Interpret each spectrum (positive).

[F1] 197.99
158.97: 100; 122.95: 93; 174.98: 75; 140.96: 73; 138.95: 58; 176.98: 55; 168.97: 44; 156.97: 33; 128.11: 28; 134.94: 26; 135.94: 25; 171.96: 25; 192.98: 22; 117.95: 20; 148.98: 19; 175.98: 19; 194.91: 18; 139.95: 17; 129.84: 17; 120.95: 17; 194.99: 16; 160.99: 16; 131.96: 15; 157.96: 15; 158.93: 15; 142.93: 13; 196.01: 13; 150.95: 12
Likely inorganic or metal-containing ion. Retention time: 6.0 min.

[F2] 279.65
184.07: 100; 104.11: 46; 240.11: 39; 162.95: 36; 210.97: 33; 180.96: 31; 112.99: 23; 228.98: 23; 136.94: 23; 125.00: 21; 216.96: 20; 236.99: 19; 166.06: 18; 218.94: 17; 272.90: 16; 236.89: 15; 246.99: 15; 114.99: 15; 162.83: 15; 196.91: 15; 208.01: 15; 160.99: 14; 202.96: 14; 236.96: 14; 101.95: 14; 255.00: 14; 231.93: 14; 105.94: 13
Likely inorganic or metal-containing ion. Retention time: 6.1 min.

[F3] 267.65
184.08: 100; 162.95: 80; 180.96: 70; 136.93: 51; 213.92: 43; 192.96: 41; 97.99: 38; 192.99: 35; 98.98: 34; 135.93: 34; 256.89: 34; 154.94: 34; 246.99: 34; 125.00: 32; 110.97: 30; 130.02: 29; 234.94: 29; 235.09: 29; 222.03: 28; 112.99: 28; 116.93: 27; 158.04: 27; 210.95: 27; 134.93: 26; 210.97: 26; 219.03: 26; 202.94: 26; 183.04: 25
Likely inorganic or metal-containing ion. Retention time: 6.2 min.

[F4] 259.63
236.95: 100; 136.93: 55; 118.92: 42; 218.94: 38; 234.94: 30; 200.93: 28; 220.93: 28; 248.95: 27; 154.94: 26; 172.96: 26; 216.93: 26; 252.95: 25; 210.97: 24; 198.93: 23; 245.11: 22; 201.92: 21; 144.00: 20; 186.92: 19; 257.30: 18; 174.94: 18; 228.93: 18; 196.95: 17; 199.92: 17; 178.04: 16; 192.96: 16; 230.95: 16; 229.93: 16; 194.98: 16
Likely inorganic or metal-containing ion. Retention time: 6.3 min.

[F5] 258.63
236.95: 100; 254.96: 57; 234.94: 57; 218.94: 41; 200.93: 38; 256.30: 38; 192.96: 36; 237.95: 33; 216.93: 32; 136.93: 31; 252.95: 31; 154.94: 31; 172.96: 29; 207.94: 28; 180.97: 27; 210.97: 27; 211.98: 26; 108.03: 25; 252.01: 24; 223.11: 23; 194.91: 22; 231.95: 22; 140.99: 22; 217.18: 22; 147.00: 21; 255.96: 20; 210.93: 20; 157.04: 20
Likely inorganic or metal-containing ion. Retention time: 6.0 min.

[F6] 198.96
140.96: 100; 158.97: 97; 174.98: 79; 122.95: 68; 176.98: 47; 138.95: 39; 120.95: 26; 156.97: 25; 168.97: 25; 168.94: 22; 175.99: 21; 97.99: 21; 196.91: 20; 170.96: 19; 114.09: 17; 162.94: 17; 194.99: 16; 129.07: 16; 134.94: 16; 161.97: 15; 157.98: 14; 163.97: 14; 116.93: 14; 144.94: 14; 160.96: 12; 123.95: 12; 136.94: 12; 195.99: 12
Likely inorganic or metal-containing ion. Retention time: 5.8 min.

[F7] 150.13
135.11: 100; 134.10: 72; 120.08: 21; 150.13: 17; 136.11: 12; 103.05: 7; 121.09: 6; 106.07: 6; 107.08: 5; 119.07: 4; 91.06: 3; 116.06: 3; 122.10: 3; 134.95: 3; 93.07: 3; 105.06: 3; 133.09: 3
Ion formula probably C10H16N+. A better scan would help confirm this. Retention time: 6.1 min.

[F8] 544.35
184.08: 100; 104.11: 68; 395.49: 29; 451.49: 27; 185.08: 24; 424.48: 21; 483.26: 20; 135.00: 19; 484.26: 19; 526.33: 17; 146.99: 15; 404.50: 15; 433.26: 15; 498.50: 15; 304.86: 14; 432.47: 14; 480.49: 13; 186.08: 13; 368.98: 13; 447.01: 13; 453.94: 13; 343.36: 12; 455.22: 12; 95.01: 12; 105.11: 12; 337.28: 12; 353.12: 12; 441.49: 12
Ion formula probably C28H51NO7P+. A better scan would help confirm this. Retention time: 6.1 min.

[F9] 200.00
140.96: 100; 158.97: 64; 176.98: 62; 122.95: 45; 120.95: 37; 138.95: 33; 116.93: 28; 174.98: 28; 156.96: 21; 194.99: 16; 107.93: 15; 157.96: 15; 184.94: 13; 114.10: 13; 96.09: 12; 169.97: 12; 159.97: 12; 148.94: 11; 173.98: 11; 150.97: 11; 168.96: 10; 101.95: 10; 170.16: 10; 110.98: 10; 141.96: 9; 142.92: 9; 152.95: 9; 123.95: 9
Likely inorganic or metal-containing ion. Retention time: 5.8 min.

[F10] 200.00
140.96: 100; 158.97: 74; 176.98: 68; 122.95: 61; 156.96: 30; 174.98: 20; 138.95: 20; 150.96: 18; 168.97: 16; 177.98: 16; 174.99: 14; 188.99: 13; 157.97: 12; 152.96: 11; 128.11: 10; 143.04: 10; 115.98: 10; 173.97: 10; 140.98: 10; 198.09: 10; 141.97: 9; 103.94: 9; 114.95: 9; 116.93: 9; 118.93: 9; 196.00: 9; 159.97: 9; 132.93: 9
Likely inorganic or metal-containing ion. Retention time: 5.9 min.

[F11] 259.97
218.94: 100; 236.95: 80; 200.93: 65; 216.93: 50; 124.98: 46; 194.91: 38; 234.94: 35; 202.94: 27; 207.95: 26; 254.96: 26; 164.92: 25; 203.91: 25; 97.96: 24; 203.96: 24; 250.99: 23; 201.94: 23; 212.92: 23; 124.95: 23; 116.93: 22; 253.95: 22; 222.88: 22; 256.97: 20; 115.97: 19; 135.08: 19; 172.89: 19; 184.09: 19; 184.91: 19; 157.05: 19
Likely inorganic or metal-containing ion. Retention time: 5.7 min.

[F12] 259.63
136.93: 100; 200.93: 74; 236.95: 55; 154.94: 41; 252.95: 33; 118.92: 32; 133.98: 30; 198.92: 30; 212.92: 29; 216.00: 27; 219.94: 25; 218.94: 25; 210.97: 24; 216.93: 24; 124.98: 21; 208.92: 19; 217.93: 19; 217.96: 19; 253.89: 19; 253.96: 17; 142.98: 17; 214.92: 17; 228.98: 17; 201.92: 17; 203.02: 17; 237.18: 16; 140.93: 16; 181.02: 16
Likely inorganic or metal-containing ion. Retention time: 6.2 min.

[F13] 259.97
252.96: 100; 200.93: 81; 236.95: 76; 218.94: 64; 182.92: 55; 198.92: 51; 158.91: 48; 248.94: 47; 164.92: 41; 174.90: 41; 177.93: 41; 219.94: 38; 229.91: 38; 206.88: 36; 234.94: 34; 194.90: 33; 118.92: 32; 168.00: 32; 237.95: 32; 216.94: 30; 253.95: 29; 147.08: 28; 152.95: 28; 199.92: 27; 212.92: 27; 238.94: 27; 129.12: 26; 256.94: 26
Likely inorganic or metal-containing ion. Retention time: 6.1 min.

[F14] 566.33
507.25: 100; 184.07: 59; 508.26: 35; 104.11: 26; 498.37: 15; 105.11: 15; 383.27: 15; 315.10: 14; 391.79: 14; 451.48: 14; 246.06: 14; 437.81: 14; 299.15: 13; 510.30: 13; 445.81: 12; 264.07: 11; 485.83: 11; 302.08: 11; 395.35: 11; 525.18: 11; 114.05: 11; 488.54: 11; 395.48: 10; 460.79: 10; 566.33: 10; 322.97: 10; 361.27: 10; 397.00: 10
Composition C28H50NNaO7P+; not identified further. A better scan would help confirm this. Retention time: 6.1 min.

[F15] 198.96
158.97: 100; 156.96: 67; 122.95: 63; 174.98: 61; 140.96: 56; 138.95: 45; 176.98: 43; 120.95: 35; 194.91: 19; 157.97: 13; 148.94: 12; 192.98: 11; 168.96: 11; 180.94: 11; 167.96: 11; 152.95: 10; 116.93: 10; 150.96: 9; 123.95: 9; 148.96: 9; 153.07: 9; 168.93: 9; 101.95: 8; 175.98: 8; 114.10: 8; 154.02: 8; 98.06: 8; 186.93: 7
Likely inorganic or metal-containing ion. Retention time: 5.7 min.

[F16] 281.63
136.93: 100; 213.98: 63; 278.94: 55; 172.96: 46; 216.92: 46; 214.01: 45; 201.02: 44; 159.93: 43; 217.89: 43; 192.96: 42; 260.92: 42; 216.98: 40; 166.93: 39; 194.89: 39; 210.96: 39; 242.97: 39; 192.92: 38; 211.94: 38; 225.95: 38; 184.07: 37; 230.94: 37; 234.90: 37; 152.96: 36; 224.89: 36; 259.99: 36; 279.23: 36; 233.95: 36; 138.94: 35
Likely inorganic or metal-containing ion. Retention time: 6.2 min.

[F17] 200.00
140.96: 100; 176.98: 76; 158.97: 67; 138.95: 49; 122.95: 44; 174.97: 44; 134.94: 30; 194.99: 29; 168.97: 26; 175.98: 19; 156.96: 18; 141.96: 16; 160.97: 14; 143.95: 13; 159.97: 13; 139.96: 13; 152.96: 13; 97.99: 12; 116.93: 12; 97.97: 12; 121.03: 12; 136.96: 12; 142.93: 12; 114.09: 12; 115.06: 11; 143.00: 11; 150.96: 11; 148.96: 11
Likely inorganic or metal-containing ion. Retention time: 5.7 min.

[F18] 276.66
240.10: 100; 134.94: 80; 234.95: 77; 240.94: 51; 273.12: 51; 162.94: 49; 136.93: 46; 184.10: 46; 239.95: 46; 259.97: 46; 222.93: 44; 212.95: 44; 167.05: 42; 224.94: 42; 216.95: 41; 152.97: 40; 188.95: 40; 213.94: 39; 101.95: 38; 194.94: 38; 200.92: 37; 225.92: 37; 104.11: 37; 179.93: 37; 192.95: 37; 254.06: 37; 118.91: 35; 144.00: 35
Likely inorganic or metal-containing ion. Retention time: 6.2 min.

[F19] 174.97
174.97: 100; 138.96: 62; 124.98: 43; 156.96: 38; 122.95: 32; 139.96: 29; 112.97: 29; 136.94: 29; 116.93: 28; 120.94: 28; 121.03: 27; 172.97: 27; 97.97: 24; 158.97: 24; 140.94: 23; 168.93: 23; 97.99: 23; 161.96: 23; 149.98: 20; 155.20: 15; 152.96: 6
Likely inorganic or metal-containing ion. Retention time: 5.8 min.

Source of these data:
Organism: Homo sapiens
Instrument: maXis
Method: Bruker maXis qTOF, positive mode, LC-MS/MS
Clinical group: cystic fibrosis
Material: sputum
Extract: ethyl acetate then methanol
Study: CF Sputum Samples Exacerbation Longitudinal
Keywords: cystic fibrosis, sputum
Accession: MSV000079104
